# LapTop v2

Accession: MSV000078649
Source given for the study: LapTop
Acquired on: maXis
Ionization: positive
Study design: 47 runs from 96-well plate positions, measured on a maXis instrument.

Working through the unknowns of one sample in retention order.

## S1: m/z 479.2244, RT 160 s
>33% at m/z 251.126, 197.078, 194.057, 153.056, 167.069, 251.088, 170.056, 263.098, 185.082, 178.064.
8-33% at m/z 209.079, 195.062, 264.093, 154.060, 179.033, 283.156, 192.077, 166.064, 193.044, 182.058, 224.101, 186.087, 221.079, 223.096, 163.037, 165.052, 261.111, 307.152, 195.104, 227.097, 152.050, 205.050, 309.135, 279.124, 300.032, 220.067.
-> Best ion formula, uncertain: C18H40O12P+. The call may need more than this one scan.

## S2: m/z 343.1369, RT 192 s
>33% at m/z 181.049 [C9H9O4+].
8-33% at m/z 140.048 [C7H8O3+•], 153.054 [C8H9O3+], 108.020 [C6H4O2+•], 125.024 [C6H5O3+], 138.032 [C7H6O3+•], 163.078, 110.036 [C6H6O2+•], 123.044 [C7H7O2+], 141.051.
<8% at m/z 182.051, 98.028, 105.033 [C7H5O+], 341.209, 137.023 [C7H5O3+], 86.900, 177.090 [C11H13O2+], 183.088, 62.051, 158.994, 93.036, 171.961, 254.061, 185.095, 163.107, 208.093, 332.079, 105.052, 122.041, 122.058, 189.096, 268.082, 125.060 [C7H9O2+], 107.125, 185.060 [C12H9O2+], 195.097.
-> Likely formula C16H22O8 ([M+H]+, ion C16H23O8+). A better scan would help confirm this.

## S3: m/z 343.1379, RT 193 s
>33% at m/z 181.050 [C9H9O4+].
8-33% at m/z 153.054 [C8H9O3+], 140.047 [C7H8O3+•], 110.037 [C6H6O2+•], 182.054, 123.007, 177.091 [C11H13O2+].
<8% at m/z 138.030, 125.058, 125.025, 183.057, 105.036, 115.057, 123.040, 122.036, 142.026, 155.068, 184.034, 137.022, 108.024, 225.108, 49.073, 231.030, 260.119, 163.076, 204.136, 151.060, 91.057, 136.022, 323.185, 80.994, 133.106, 120.019, 165.057, 129.884, 159.944.
-> Likely formula C16H22O8 ([M+H]+, ion C16H23O8+). A better scan would help confirm this.

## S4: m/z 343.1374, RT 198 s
>33% at m/z 137.060 [C8H9O2+], 122.036 [C7H6O2+•], 163.075 [C10H11O2+], 181.051.
8-33% at m/z 103.055 [C8H7+], 131.050 [C9H7O+], 117.069 [C9H9+], 129.070 [C10H9+], 105.036, 94.040, 138.064, 133.065 [C9H9O+], 151.077, 217.103, 105.068, 162.067, 128.061, 135.079.
<8% at m/z 159.082, 115.053, 160.047, 147.043 [C9H7O2+], 175.076 [C11H11O2+], 110.034, 134.069, 174.072, 123.036, 189.090 [C12H13O2+], 194.104, 136.955, 107.022, 109.066, 144.055, 199.085, 121.860, 173.073.
-> Likely formula C16H22O8 ([M+H]+, ion C16H23O8+).

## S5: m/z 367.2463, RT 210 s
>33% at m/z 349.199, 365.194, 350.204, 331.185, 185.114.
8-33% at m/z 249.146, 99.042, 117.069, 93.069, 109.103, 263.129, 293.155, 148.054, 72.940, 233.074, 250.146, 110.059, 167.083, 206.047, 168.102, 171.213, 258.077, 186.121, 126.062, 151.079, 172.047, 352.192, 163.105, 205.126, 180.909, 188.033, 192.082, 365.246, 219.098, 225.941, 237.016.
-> Best ion formula, uncertain: C21H35O5+. The call may need more than this one scan.

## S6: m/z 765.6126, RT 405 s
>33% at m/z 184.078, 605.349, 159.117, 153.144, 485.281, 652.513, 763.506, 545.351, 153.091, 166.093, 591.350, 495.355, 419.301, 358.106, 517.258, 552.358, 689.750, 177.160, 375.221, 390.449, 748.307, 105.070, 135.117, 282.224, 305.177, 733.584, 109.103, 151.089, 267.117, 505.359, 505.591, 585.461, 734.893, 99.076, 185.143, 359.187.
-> Best ion formula, uncertain: C41H86N2O8P+.

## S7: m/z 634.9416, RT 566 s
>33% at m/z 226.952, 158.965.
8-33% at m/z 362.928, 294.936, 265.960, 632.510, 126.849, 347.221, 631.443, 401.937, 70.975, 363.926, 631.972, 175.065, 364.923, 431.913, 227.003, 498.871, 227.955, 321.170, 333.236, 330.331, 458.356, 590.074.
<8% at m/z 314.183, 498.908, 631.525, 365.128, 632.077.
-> Likely inorganic or metal-containing ion.

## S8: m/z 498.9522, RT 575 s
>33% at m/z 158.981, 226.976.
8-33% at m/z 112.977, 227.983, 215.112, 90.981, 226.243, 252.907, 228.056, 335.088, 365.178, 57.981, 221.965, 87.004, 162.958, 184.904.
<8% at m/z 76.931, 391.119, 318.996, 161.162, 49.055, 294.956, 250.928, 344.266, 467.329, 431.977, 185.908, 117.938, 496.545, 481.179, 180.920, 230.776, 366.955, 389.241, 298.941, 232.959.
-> Likely inorganic or metal-containing ion.

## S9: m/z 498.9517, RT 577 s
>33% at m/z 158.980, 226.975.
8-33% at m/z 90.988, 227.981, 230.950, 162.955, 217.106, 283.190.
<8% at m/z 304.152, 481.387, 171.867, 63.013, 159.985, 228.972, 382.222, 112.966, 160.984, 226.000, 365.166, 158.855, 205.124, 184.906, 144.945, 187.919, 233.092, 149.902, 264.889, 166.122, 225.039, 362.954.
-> Likely inorganic or metal-containing ion.
